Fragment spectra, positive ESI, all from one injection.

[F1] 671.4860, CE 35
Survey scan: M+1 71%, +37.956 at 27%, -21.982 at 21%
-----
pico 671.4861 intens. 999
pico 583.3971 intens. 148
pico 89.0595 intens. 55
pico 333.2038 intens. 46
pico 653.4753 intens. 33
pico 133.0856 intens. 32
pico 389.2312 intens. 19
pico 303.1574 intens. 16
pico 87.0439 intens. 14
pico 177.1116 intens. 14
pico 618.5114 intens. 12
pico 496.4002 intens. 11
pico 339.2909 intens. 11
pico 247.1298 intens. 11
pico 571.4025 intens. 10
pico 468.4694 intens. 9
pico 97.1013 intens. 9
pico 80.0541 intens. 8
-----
Ion formula probably C39H68NaO7+. Estimated probability 0.65. It comes off at 4.5 min.
Peak assignments: m/z 671.4861 precursor; m/z 653.4753 C39H66NaO6+ (loss of H2O); m/z 583.3971 C34H56NaO6+ (loss of C5H12O); m/z 339.2909 C21H39O3+; m/z 247.1298 C13H20NaO3+; m/z 97.1013 C7H13+; m/z 87.0439 C4H7O2+

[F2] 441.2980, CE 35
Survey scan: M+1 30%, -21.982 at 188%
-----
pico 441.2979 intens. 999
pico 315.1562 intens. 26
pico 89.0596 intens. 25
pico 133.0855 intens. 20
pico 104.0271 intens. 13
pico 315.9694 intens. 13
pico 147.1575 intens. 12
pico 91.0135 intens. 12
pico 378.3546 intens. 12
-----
Ion formula probably C26H42NaO4+. This scan alone may not settle the call. Estimated probability 0.77. It comes off at 4.5 min.
Structure candidates for C26H42O4 [M+Na]+, most likely first: 23% Diisononyl phthalate, CC(C)CCCCCCOC(=O)c1ccccc1C(=O)OCCCCCCC(C)C; 3% bis(2,5-dimethylheptyl) benzene-1,2-dicarboxylate, CCC(C)CCC(C)COC(=O)c1ccccc1C(=O)OCC(C)CCC(C)CC; 3% bis(2-methyloctyl) benzene-1,2-dicarboxylate, CCCCCCC(C)COC(=O)c1ccccc1C(=O)OCC(C)CCCCCC; 71% other
Peak assignments: m/z 441.2979 precursor; m/z 315.1562 C17H24NaO4+

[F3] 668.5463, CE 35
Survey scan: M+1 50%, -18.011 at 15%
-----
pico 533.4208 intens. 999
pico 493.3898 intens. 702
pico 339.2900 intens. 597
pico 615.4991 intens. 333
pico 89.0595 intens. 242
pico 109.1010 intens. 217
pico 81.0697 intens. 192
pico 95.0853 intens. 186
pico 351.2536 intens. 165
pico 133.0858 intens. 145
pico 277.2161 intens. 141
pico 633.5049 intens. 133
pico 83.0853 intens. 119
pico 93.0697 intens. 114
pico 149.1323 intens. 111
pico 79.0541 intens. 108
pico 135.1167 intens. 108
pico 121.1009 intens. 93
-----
Ion formula probably C39H74NO7+. Another ion of the same compound would help confirm this. Estimated probability 0.72. It comes off at 4.5 min.
Peak assignments: m/z 633.5049 C39H69O6+ (loss of H2O + NH3); m/z 615.4991 C39H67O5+ (loss of 2 H2O + NH3); m/z 493.3898 C30H53O5+; m/z 351.2536 C21H35O4+; m/z 339.2900 C21H39O3+; m/z 277.2161 C18H29O2+; m/z 149.1323 C11H17+; m/z 135.1167 C10H15+; m/z 109.1010 C8H13+; m/z 95.0853 C7H11+; m/z 93.0697 C7H9+; m/z 83.0853 C6H11+; m/z 81.0697 C6H9+; m/z 79.0541 C6H7+

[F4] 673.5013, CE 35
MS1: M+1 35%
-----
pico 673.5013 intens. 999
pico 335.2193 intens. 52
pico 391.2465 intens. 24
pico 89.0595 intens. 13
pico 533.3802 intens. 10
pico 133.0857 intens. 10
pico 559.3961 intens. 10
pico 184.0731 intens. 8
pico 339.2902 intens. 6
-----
Ion formula probably C39H70NaO7+. It comes off at 4.5 min.
Peak assignments: m/z 673.5013 precursor; m/z 559.3961 C32H56NaO6+; m/z 339.2902 C21H39O3+; m/z 335.2193 C18H32NaO4+; m/z 184.0731 C9H12O4+•

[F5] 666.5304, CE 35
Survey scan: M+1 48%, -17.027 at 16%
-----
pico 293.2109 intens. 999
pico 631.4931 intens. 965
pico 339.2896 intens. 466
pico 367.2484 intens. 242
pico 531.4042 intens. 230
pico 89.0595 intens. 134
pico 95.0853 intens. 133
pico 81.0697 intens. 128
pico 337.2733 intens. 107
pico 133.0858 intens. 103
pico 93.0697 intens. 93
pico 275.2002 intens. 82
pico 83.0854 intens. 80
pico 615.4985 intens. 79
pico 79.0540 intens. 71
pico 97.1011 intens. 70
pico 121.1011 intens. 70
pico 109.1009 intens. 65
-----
C39H72NO7+; most likely C39H68O7 as [M+NH4]+. No structure assigned. Estimated probability 0.82. It comes off at 4.5 min.
Peak assignments: m/z 631.4931 C39H67O6+ (loss of H2O + NH3); m/z 367.2484 C21H35O5+; m/z 339.2896 C21H39O3+; m/z 337.2733 C21H37O3+; m/z 293.2109 C18H29O3+; m/z 275.2002 C18H27O2+; m/z 109.1009 C8H13+; m/z 97.1011 C7H13+; m/z 95.0853 C7H11+; m/z 93.0697 C7H9+; m/z 83.0854 C6H11+; m/z 81.0697 C6H9+; m/z 79.0540 C6H7+

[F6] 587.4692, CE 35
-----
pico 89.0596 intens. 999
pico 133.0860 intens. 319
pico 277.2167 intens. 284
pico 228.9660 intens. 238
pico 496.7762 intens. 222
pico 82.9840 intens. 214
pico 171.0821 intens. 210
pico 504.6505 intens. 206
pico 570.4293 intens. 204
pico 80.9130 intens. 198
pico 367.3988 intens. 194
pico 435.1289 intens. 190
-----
Low-mass fragments fit 89.0596 C4H9O2+. Commonly read as 89.0596 (polyethylene glycol unit), though other structures fit. No confident formula. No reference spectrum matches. It comes off at 4.6 min.

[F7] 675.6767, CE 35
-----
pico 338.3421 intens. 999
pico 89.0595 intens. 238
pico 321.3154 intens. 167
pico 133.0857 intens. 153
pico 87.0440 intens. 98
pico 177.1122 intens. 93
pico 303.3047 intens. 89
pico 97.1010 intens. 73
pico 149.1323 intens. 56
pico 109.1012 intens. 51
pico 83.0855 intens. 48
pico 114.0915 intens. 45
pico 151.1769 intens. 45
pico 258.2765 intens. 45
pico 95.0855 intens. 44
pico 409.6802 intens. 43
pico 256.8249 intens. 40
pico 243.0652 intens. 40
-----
The ion is C44H87N2O2+. This scan alone may not settle the call. Estimated probability 0.97. The spectrum may be mixed. It comes off at 4.6 min.
Peak assignments: m/z 338.3421 C22H44NO+; m/z 321.3154 C22H41O+; m/z 303.3047 C22H39+; m/z 149.1323 C11H17+; m/z 114.0915 C6H12NO+; m/z 109.1012 C8H13+; m/z 97.1010 C7H13+; m/z 95.0855 C7H11+; m/z 87.0440 C4H7O2+; m/z 83.0855 C6H11+

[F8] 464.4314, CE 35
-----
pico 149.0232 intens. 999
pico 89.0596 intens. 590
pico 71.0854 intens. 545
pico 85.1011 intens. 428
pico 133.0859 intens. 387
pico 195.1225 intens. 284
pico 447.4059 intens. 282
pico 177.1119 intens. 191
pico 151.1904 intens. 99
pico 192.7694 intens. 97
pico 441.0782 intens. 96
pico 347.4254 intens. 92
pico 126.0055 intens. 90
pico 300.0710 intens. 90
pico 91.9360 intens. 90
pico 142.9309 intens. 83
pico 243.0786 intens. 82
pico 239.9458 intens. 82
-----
The ion is C26H58NO5+. This scan alone may not settle the call. Estimated probability 0.97. The spectrum may be mixed. It comes off at 4.6 min.
Peak assignments: m/z 447.4059 C26H55O5+ (loss of NH3); m/z 195.1225 C8H19O5+; m/z 85.1011 C6H13+; m/z 71.0854 C5H11+

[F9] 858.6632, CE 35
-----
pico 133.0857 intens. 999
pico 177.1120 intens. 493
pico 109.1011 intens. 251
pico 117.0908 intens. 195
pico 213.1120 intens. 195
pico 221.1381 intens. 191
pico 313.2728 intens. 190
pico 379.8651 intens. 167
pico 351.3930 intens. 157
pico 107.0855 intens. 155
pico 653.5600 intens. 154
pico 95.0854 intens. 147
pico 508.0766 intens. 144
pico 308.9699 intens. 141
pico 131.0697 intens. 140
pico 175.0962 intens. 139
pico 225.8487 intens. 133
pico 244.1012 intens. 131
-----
Low-mass fragments fit 109.1011 C8H13+, 107.0855 C8H11+, 95.0854 C7H11+. No confident formula. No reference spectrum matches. The spectrum may be mixed. It comes off at 4.7 min.

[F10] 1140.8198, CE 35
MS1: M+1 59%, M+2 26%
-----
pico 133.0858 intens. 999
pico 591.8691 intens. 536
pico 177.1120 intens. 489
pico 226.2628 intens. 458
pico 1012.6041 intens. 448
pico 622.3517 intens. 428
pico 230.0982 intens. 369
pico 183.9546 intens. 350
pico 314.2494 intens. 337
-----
Tentatively Polyethylene glycol cetyl ether, CCCCCCCCCCCCCCCCOCCOCCOCCOCCOCCOCCOCCOCCOCCOCCOCCOCCOCCOCCOCCOCCOCCOCCOCCOCCO or a related isomer (C56H114O21, [M+NH4]+). Some main peaks are unassigned, so the spectrum may be mixed. It comes off at 4.7 min.

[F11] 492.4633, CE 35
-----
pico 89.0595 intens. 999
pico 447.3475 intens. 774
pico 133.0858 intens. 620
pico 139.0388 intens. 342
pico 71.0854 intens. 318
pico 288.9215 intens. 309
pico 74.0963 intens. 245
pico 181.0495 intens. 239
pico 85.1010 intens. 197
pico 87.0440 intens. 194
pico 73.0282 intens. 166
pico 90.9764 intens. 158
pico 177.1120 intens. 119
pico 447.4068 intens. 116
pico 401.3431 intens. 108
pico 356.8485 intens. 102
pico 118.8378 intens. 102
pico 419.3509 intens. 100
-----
Ion formula probably C28H62NO5+. Estimated probability 0.44. It comes off at 4.7 min.
Peak assignments: m/z 87.0440 C4H7O2+; m/z 85.1010 C6H13+; m/z 73.0282 C3H5O2+; m/z 71.0854 C5H11+

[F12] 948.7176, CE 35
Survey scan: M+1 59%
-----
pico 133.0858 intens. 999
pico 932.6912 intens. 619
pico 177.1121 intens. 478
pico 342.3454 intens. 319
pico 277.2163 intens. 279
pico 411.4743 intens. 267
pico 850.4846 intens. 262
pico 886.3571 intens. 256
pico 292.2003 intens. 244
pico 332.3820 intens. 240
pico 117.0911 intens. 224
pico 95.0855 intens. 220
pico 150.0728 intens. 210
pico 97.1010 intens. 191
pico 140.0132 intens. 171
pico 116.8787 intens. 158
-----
Low-mass fragments fit 117.0911 C6H13O2+, 97.1010 C7H13+, 95.0855 C7H11+. No confident formula. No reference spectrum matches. It comes off at 4.7 min.

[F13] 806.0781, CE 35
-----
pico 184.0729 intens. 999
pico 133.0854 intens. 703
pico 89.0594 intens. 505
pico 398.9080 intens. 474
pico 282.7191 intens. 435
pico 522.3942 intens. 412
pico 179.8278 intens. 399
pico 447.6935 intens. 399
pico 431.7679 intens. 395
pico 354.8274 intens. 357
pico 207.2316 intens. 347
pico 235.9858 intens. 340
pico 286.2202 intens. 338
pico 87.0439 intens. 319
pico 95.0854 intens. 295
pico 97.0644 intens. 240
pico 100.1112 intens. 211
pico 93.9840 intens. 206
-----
Low-mass fragments fit 100.1112 C6H14N+, 95.0854 C7H11+, 89.0594 C4H9O2+, 87.0439 C4H7O2+. Commonly read as 89.0594 (polyethylene glycol unit), though other structures fit. No confident formula. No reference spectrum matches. It comes off at 4.7 min.

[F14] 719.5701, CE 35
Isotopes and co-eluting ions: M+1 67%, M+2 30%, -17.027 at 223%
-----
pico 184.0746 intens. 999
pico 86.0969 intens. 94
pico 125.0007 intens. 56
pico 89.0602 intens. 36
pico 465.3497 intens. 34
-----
C39H80N2O7P+; most likely C39H79N2O7P as [M+H]+. No structure assigned. Estimated probability 0.86. It comes off at 4.7 min.
Peak assignments: m/z 184.0746 C12H10NO+; m/z 86.0969 C5H12N+

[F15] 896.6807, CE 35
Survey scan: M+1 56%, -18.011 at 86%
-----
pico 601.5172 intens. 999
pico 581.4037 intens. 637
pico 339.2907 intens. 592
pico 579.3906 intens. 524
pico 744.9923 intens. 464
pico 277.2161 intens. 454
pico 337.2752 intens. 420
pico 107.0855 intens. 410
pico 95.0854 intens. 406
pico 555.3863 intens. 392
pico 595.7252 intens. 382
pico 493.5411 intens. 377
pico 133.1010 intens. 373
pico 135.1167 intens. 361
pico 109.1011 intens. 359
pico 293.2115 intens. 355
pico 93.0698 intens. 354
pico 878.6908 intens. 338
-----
Low-mass fragments fit 135.1167 C10H15+, 109.1011 C8H13+, 107.0855 C8H11+, 95.0854 C7H11+, 93.0698 C7H9+. No confident formula. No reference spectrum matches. It comes off at 4.7 min.

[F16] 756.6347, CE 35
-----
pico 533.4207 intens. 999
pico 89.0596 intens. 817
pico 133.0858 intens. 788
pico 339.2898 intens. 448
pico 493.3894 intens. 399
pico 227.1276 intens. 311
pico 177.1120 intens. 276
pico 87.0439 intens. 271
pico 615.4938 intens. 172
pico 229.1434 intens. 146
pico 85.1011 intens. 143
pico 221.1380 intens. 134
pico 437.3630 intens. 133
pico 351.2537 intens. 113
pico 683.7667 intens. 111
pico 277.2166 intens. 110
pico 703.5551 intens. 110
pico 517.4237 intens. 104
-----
Ion formula probably C44H86NO8+. This scan alone may not settle the call. Estimated probability 0.78. The spectrum may be mixed. It comes off at 4.7 min.
Peak assignments: m/z 437.3630 C27H49O4+; m/z 351.2537 C21H35O4+; m/z 339.2898 C21H39O3+; m/z 277.2166 C18H29O2+; m/z 229.1434 C12H21O4+; m/z 227.1276 C12H19O4+; m/z 87.0439 C4H7O2+; m/z 85.1011 C6H13+

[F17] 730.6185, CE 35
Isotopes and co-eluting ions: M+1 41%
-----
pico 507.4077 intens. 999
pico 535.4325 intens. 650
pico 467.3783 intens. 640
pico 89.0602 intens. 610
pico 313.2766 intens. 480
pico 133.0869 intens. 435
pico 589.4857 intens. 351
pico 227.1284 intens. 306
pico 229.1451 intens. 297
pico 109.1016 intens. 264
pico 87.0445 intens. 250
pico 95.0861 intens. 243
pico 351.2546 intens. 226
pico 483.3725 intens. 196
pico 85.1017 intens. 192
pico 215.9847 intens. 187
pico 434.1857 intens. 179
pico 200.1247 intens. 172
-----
Low-mass fragments fit 109.1016 C8H13+, 95.0861 C7H11+, 89.0602 C4H9O2+, 87.0445 C4H7O2+, 85.1017 C6H13+. Commonly read as 89.0602 (polyethylene glycol unit), though other structures fit. No confident formula. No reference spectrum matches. It comes off at 4.7 min.

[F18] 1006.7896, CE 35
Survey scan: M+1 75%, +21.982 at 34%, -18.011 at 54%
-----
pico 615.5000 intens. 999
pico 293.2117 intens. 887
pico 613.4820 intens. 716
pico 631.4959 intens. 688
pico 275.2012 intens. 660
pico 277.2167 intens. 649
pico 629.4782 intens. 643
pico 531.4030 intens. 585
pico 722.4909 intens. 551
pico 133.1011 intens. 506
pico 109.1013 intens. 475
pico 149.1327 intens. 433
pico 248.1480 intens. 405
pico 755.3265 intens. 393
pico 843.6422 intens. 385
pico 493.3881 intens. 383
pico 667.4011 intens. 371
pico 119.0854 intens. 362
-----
Low-mass fragments fit 149.1327 C11H17+, 119.0854 C9H11+, 109.1013 C8H13+. No confident formula. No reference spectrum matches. It comes off at 4.7 min.

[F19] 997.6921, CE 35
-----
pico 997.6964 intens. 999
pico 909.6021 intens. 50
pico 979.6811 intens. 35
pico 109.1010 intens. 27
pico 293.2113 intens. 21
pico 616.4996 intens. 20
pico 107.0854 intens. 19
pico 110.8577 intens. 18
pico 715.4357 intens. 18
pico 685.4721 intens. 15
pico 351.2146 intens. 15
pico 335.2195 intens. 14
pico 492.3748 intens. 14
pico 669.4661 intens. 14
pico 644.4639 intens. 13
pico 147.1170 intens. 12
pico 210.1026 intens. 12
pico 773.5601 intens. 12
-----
Ion formula probably C57H98NaO12+. The spectrum may be mixed. It comes off at 4.8 min.
Peak assignments: m/z 997.6964 precursor; m/z 979.6811 C57H96NaO11+ (loss of H2O); m/z 909.6021 C52H86NaO11+ (loss of C5H12O); m/z 715.4357 C39H64NaO10+; m/z 669.4661 C39H66NaO7+; m/z 293.2113 C18H29O3+; m/z 210.1026 C15H14O+•; m/z 147.1170 C11H15+; m/z 109.1010 C8H13+; m/z 107.0854 C8H11+

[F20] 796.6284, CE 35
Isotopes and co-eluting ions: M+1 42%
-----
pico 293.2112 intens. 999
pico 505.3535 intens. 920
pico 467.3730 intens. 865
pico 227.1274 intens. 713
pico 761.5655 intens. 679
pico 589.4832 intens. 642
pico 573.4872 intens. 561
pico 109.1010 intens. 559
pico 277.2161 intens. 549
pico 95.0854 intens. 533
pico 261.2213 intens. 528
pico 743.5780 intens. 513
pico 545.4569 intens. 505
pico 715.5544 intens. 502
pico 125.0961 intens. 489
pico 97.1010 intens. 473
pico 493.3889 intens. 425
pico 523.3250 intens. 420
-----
Low-mass fragments fit 125.0961 C8H13O+, 109.1010 C8H13+, 97.1010 C7H13+, 95.0854 C7H11+. No confident formula. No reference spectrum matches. It comes off at 4.8 min.

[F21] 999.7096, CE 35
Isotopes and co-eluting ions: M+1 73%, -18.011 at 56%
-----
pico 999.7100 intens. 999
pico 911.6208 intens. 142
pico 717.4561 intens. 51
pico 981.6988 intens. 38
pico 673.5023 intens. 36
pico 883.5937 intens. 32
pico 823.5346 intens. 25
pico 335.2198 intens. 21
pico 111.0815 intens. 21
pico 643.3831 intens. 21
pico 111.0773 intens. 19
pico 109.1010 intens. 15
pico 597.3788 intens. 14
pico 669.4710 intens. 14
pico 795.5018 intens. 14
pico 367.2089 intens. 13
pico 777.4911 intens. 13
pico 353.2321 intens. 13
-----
Precursor loses H2O to 981.6988. Low-mass fragments fit 109.1010 C8H13+. No confident formula. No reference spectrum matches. It comes off at 4.8 min.

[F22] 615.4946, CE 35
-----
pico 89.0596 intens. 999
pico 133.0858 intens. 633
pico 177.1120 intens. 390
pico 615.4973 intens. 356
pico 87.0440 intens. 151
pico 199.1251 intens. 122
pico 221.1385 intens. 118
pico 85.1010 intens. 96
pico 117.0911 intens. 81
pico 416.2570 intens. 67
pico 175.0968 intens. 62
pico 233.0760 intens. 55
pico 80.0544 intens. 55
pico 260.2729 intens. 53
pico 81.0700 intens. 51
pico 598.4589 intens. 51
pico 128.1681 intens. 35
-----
Ion formula probably C37H68NaO5+. The call may need more than this one scan. Estimated probability 0.52. The spectrum may be mixed. It comes off at 4.8 min.
Peak assignments: m/z 615.4973 precursor; m/z 175.0968 C8H15O4+; m/z 117.0911 C6H13O2+; m/z 87.0440 C4H7O2+; m/z 85.1010 C6H13+; m/z 81.0700 C6H9+

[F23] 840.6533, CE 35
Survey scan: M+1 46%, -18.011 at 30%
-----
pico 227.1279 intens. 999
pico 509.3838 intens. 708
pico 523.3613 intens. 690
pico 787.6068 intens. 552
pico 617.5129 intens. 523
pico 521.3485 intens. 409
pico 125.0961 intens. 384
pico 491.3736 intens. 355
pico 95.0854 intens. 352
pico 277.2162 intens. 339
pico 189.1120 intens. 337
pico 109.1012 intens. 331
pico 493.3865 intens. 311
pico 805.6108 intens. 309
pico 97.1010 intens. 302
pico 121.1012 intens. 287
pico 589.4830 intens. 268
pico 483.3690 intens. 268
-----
Low-mass fragments fit 125.0961 C8H13O+, 109.1012 C8H13+, 97.1010 C7H13+, 95.0854 C7H11+. No confident formula. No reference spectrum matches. It comes off at 4.8 min.

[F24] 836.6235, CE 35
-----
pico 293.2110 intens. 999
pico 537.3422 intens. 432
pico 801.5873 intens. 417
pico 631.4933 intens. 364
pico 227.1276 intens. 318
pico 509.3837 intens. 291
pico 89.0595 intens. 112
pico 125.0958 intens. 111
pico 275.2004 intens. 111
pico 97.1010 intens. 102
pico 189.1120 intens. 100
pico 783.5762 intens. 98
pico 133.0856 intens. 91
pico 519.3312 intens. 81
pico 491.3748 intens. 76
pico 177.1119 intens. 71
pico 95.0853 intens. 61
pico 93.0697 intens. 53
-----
Precursor loses H2O + NH3 to 801.5873. Low-mass fragments fit 97.1010 C7H13+, 95.0853 C7H11+, 93.0697 C7H9+, 89.0595 C4H9O2+. No confident formula. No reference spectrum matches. The spectrum may be mixed. It comes off at 4.8 min.

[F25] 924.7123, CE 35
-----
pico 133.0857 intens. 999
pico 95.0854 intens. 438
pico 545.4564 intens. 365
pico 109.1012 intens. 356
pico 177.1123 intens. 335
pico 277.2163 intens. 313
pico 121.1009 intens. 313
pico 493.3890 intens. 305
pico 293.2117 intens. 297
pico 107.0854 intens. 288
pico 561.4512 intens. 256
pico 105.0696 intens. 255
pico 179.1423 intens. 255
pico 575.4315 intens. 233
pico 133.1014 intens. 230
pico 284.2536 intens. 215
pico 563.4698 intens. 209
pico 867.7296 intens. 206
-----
Low-mass fragments fit 109.1012 C8H13+, 107.0854 C8H11+, 105.0696 C8H9+, 95.0854 C7H11+. No confident formula. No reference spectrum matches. The spectrum may be mixed. It comes off at 4.8 min.

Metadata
Organism: Homo sapiens
Instrument: Obitrap ID-X Tribrid
Material: tibial bone
Time: 2-10 days (fresh, pre-placement)
Clinical group: deceased body donor
Method: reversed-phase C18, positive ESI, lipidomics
Decomposition stage: Fresh
Study: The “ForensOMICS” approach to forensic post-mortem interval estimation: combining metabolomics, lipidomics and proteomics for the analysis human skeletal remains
